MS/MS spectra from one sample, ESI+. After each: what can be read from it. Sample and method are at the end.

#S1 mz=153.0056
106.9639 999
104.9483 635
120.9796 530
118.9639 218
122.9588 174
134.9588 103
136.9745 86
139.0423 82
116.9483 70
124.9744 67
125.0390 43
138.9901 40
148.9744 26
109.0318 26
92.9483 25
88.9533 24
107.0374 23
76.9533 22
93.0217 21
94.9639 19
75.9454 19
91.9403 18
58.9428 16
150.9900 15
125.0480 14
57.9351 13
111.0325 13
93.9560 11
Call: Reads as inorganic or metal-containing ion. Estimated probability 0.80. RT 23.3 min.

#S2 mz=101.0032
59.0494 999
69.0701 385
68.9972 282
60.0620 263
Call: Ion formula C2H6NaOS+; adduct and structure open. This ion alone may not settle the call. RT 23.3 min.

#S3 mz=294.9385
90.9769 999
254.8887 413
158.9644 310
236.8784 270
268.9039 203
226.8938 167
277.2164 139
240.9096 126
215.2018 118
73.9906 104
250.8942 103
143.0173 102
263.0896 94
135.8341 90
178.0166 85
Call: Reads as inorganic or metal-containing ion. Estimated probability 0.80. RT 23.3 min.

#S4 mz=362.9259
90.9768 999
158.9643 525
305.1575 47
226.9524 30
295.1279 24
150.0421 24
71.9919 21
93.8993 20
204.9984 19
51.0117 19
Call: Likely salt cluster ion: C5H5O10Na6+. Estimated probability 0.94. RT 23.3 min.

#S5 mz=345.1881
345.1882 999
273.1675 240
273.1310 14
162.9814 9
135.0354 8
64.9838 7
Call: Best ion formula, uncertain: C15H30NaO7+. Estimated probability 0.51. RT 23.3 min.
Fragment ions: 273.1310 C11H22NaO6+; 273.1675 C12H26NaO5+; 345.1882 precursor

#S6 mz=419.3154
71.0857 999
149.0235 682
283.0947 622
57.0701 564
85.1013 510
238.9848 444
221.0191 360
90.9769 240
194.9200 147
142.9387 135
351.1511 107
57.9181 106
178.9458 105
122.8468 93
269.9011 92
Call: Likely formula C26H42O4 ([M+H]+, ion C26H43O4+). Class: Benzene and substituted derivatives. Estimated probability 0.79. RT 23.3 min.
Ranked candidates for C26H42O4 [M+H]+: Maxacalcitol, C=C1C(=CC=C2CCCC3(C)C2CCC3C(C)OCCC(C)(C)O)CC(O)CC1O (0.30); Diisononyl phthalate, CC(C)CCCCCCOC(=O)c1ccccc1C(=O)OCCCCCCC(C)C (0.09); Octyl decyl phthalate, CCCCCCCCCCOC(=O)c1ccccc1C(=O)OCCCCCCCC (0.06); not listed (0.55)
Fragment ions: 57.0701 C4H9+; 71.0857 C5H11+; 85.1013 C6H13+; 149.0235 C8H5O3+

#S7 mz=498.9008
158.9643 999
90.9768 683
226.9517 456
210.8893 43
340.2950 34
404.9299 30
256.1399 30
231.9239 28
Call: Likely salt cluster ion: C7H3O10F6Na6+. Estimated probability 0.96. RT 23.4 min.

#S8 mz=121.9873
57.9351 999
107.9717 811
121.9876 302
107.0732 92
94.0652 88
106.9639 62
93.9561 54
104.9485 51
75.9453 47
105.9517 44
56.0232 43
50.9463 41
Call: Reads as inorganic or metal-containing ion. Estimated probability 0.80. RT 23.4 min.

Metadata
Mass spectrometer: Q Exactive HF
Method: LC-HRMS Q Exactive HF, positive mode
Setting: river, Luxembourg monitoring
Material: river surface water
Extract: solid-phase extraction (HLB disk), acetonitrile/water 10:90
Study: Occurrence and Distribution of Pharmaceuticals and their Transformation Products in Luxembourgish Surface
